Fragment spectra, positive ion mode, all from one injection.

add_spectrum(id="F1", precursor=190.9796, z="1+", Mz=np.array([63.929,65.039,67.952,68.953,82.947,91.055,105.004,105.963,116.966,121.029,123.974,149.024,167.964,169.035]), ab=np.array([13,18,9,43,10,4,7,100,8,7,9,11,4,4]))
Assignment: Reads as calcium adduct ion (CaC3H7N2O3S+). Estimated probability 0.53. It comes off at 15.5 min.

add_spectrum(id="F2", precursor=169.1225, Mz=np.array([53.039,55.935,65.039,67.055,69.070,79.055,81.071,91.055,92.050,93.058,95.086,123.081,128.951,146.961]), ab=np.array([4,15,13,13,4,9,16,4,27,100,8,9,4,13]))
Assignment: Likely formula C10H16O2 ([M+H]+, ion C10H17O2+). Much of the strong signal is not assigned to this ion. It comes off at 15.4 min.

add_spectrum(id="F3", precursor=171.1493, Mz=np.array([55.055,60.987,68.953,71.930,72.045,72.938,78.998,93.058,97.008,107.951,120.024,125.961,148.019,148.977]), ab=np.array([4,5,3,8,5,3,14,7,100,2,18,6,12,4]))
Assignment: Best ion formula, uncertain: C9H19N2O+. This spectrum alone may not be enough to confirm it. Much of the strong signal is not assigned to this ion. It comes off at 15.5 min.

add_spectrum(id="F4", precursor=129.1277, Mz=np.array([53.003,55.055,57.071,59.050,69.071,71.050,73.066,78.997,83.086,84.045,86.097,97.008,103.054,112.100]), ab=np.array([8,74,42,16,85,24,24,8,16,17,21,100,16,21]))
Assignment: Losses from the precursor: C2H6O to 83.086, C4H8 to 73.066. Small ions: 86.097 C5H12N+, 83.086 C6H11+, 59.050 C3H7O+. It comes off at 15.4 min.

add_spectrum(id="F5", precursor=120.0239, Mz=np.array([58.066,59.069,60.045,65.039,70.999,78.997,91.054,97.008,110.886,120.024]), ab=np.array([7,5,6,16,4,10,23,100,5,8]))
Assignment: Small ions: 60.045 C2H6NO+. It comes off at 15.4 min.

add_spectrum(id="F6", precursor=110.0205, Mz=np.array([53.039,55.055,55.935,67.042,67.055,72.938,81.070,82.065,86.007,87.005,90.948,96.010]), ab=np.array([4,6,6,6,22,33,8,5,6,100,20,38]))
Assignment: Reads as inorganic or metal-containing ion. A better scan would help confirm this. Estimated probability 0.75. It comes off at 15.5 min.

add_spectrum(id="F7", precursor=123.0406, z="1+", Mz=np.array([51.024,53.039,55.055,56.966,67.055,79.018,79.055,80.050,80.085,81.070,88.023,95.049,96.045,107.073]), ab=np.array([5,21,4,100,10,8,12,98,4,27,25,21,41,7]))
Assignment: Small ions: 67.055 C5H7+, 53.039 C4H5+. It comes off at 15.5 min.

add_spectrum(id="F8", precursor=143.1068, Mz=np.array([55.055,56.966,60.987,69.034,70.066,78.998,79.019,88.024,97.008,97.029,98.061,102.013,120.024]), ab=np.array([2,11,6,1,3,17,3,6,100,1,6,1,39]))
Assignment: Best ion formula, uncertain: C8H15O2+. This spectrum alone may not be enough to confirm it. Much of the strong signal is not assigned to this ion. It comes off at 15.4 min.

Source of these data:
Instrument: Thermo-Fisher Q-Orbitrap MS/MS
Study design: Non-targeted UHPLC-Q-Exactive screening of pyrrolizidine alkaloids in Chinese medicinal plants. Runs are plant extracts.
Preparation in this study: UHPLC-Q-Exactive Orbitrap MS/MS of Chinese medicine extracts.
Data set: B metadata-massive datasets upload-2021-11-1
